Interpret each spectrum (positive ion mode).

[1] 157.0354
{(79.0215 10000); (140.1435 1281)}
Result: Tentative composition C4H13O2S2+. Retention time: 0.3 min.
Assigned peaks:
- 79.0215 C2H7OS+ loss of C2H6OS

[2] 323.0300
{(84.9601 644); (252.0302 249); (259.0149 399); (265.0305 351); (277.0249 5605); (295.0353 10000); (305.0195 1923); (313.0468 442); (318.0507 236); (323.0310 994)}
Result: Mass differences fit H2O to 305.0195, CO to 295.0353, CH2O2 to 277.0249. Formula candidates: C14H9F2N2O3S+ (70% of fragment height). Retention time: 2.0 min.

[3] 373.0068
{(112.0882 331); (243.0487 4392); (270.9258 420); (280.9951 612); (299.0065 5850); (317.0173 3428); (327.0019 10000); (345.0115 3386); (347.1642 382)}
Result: Mass differences fit CO to 345.0115, CH2O2 to 327.0019, C2H2O3 to 299.0065. Formula candidates: C16H15Cl2O4S+ (91% of fragment height). The first would be C16H14Cl2O4S as [M+H]+. Assuming C16H15Cl2O4S+: fragment formulas: 345.0115 C15H15Cl2O3S+, 327.0019 C15H13Cl2O2S+, 317.0173 C14H15Cl2O2S+, 299.0065 C14H13Cl2OS+, 280.9951 C14H11Cl2S+, 243.0487 C14H11O2S+. Retention time: 2.0 min.

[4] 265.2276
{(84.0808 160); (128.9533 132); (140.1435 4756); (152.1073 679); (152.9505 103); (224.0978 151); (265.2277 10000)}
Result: C16H29N2O+; most likely C16H28N2O as [M+H]+. No structure assigned. Retention time: 2.1 min.
Assigned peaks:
- 140.1435 C9H18N+ loss of C7H11NO
- 152.1073 C9H14NO+ loss of C7H15N
- 265.2277 C16H29N2O+ (precursor)

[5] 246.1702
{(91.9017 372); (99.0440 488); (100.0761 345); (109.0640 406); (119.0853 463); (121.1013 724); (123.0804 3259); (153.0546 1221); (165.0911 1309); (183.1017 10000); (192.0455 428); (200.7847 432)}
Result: C12H24NO4+; most likely C12H20O4 as [M+NH4]+. No structure assigned. Retention time: 2.2 min.
Assigned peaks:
- 99.0440 C5H7O2+ loss of C7H17NO2
- 109.0640 C7H9O+ loss of C5H15NO3
- 119.0853 C9H11+ loss of C3H13NO4
- 121.1013 C9H13+ loss of C3H11NO4
- 123.0804 C8H11O+ loss of C4H13NO3
- 165.0911 C10H13O2+ loss of C2H11NO2
- 183.1017 C10H15O3+ loss of C2H9NO

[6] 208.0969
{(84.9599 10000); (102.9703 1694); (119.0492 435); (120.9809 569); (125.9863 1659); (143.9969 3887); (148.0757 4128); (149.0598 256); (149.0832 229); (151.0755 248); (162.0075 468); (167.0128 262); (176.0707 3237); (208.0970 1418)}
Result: Likely calcium adduct ion: CaC5H18N3O3+. Retention time: 2.5 min.

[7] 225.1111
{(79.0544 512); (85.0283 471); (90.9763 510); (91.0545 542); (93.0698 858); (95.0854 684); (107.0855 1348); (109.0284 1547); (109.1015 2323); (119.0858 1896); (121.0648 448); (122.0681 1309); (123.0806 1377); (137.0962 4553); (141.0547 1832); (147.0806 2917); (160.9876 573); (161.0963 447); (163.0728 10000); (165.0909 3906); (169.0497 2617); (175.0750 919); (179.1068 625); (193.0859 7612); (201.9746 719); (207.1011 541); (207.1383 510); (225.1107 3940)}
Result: Tentative composition C10H18NaO4+. The call may need more than this one scan. Retention time: 2.5 min.
Assigned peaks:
- 79.0544 C6H7+ loss of C4H11NaO4
- 85.0283 C4H5O2+ loss of C6H13NaO2
- 91.0545 C7H7+ loss of C3H11NaO4
- 93.0698 C7H9+ loss of C3H9NaO4
- 95.0854 C7H11+ loss of C3H7NaO4
- 107.0855 C8H11+ loss of C2H7NaO4
- 109.0284 C6H5O2+ loss of C4H13NaO2
- 109.1015 C8H13+ loss of C2H5NaO4
- 119.0858 C9H11+ loss of CH7NaO4
- 121.0648 C8H9O+ loss of C2H9NaO3
- 123.0806 C8H11O+ loss of C2H7NaO3
- 137.0962 C9H13O+ loss of CH5NaO3
- 141.0547 C7H9O3+ loss of C3H9NaO
- 147.0806 C10H11O+ loss of H7NaO3
- 163.0728 C8H12NaO2+ loss of C2H6O2
- 165.0909 C10H13O2+ loss of H5NaO2
- 225.1107 C10H18NaO4+ (precursor)

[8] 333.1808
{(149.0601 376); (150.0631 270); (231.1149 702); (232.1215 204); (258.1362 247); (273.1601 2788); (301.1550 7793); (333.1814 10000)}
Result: C18H25N2O4+; most likely C18H24N2O4 as [M+H]+. No structure assigned. Retention time: 2.6 min.
Assigned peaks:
- 149.0601 C9H9O2+ loss of C9H16N2O2
- 273.1601 C16H21N2O2+ loss of C2H4O2
- 301.1550 C17H21N2O3+ loss of CH4O
- 333.1814 C18H25N2O4+ (precursor)

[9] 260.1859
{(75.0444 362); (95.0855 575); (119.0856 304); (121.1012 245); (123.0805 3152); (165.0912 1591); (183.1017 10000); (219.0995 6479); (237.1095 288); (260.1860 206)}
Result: C13H26NO4+; most likely C13H22O4 as [M+NH4]+. No structure assigned. Retention time: 2.6 min.
Assigned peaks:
- 95.0855 C7H11+ loss of C6H15NO4
- 123.0805 C8H11O+ loss of C5H15NO3
- 165.0912 C10H13O2+ loss of C3H13NO2
- 183.1017 C10H15O3+ loss of C3H11NO
- 260.1860 C13H26NO4+ (precursor)

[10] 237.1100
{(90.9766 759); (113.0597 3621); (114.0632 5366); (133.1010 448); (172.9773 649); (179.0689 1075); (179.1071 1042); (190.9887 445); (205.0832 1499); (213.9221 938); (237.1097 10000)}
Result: The ion is C11H18NaO4+. This ion alone may not settle the call. Retention time: 2.7 min.

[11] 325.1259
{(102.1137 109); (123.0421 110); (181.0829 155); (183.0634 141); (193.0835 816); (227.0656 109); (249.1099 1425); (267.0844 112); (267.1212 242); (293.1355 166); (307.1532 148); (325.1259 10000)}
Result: Tentative composition C14H22NaO7+. Retention time: 2.7 min.
Assigned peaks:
- 123.0421 C5H8NaO2+
- 181.0829 C8H14NaO3+ loss of C6H8O4
- 183.0634 C7H12NaO4+ loss of C7H10O3
- 193.0835 C9H14NaO3+ loss of C5H8O4
- 249.1099 C12H18NaO4+ loss of C2H4O3
- 267.0844 C11H16NaO6+ loss of C3H6O
- 267.1212 C12H20NaO5+ loss of C2H2O2
- 325.1259 C14H22NaO7+ (precursor)

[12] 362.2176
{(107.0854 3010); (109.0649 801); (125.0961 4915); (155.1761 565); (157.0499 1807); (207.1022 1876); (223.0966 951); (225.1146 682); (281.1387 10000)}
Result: Tentative composition C17H32NO7+. Retention time: 2.7 min.
Assigned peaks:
- 107.0854 C8H11+
- 109.0649 C7H9O+
- 125.0961 C8H13O+
- 157.0499 C7H9O4+
- 281.1387 C15H21O5+ loss of C2H11NO2

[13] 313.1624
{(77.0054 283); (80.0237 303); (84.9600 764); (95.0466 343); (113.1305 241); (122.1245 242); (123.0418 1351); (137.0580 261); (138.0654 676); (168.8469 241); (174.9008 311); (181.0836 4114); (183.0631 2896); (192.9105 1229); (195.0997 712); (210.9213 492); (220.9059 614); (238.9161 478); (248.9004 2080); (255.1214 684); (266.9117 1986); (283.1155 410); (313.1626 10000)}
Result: Tentative composition C14H26NaO6+. A better scan would help confirm this. Retention time: 2.8 min.
Assigned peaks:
- 95.0466 C4H8NaO+
- 123.0418 C5H8NaO2+ loss of C9H18O4
- 137.0580 C6H10NaO2+ loss of C8H16O4
- 181.0836 C8H14NaO3+ loss of C6H12O3
- 183.0631 C7H12NaO4+ loss of C7H14O2
- 195.0997 C9H16NaO3+ loss of C5H10O3
- 255.1214 C11H20NaO5+ loss of C3H6O
- 283.1155 C12H20NaO6+ loss of C2H6
- 313.1626 C14H26NaO6+ (precursor)

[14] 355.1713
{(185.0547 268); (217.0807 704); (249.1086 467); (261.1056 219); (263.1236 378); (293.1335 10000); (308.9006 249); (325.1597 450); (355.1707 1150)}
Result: Tentative composition C12H24N6NaO5+. Retention time: 2.9 min.
Assigned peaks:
- 293.1335 C10H18N6NaO3+ loss of C2H6O2
- 325.1597 C11H22N6NaO4+ loss of CH2O
- 355.1707 C12H24N6NaO5+ (precursor)
Candidates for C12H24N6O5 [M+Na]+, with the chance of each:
- COCN(COC)c1nc(NCO)nc(N(COC)COC)n1 20%
- COCNc1nc(N(CO)COC)nc(N(COC)COC)n1 15%
- none of these 65%

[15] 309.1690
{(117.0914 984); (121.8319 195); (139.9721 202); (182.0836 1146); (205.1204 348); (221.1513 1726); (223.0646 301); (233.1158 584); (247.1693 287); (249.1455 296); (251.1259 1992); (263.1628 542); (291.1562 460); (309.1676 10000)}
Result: Mass differences fit CH2O2 to 263.1628. Small ions: 117.0914 C6H13O2+. Retention time: 3.0 min.

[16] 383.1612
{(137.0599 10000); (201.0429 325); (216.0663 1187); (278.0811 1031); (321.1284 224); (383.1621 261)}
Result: Tentative composition C21H23N2O5+. Retention time: 3.0 min.
Assigned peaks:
- 137.0599 C8H9O2+
- 216.0663 C12H10NO3+ loss of C9H13NO2
- 278.0811 C17H12NO3+ loss of C4H11NO2
- 383.1621 C21H23N2O5+ (precursor)

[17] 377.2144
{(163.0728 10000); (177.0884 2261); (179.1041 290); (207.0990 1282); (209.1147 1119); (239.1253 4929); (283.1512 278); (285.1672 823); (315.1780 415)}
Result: Likely COCN(CO)c1nc(N(COC)COC)nc(N(COC)COC)n1 (C14H28N6O6, [M+H]+). Class: Organonitrogen compounds. Retention time: 3.2 min.
Assigned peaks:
- 163.0728 C6H7N6+
- 177.0884 C7H9N6+
- 207.0990 C8H11N6O+ loss of C6H18O5
- 285.1672 C11H21N6O3+ loss of C3H8O3
- 315.1780 C12H23N6O4+ loss of C2H6O2
Candidates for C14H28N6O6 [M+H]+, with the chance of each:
- COCN(CO)c1nc(N(COC)COC)nc(N(COC)COC)n1 85%
- COCN(COC)c1nc(N(COC)COC)nc(N(COC)OC)n1 3%
- none of these 12%

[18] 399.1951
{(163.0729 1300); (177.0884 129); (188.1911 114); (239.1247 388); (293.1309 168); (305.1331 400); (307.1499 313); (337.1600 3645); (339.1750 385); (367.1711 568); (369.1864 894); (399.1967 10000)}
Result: Likely COCN(CO)c1nc(N(COC)COC)nc(N(COC)COC)n1 (C14H28N6O6, [M+Na]+). Class: Organonitrogen compounds. Retention time: 3.2 min.
Assigned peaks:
- 307.1499 C11H20N6NaO3+ loss of C3H8O3
- 337.1600 C12H22N6NaO4+ loss of C2H6O2
- 339.1750 C12H24N6NaO4+ loss of C2H4O2
- 367.1711 C13H24N6NaO5+ loss of CH4O
- 369.1864 C13H26N6NaO5+ loss of CH2O
- 399.1967 C14H28N6NaO6+ (precursor)
Candidates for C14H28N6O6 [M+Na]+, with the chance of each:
- COCN(CO)c1nc(N(COC)COC)nc(N(COC)COC)n1 79%
- COCN(COC)c1nc(N(COC)COC)nc(N(COC)OC)n1 6%
- none of these 15%

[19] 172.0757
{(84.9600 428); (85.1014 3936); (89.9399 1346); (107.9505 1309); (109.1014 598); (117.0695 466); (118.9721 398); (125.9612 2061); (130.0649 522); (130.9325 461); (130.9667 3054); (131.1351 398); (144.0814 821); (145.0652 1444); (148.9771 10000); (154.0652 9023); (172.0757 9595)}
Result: Tentative composition C11H10NO+. The call may need more than this one scan. Some main peaks are unassigned, so the spectrum may be mixed. Retention time: 3.2 min.

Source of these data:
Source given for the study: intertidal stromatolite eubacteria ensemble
Acquired on: Q Exactive
Preparation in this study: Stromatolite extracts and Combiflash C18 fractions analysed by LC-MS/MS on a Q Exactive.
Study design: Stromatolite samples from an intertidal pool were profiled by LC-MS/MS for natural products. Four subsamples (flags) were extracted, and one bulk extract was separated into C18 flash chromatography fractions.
Sample: setting: intertidal pool
Project: South African Stromatolites 03/18 Scoenmakerskop
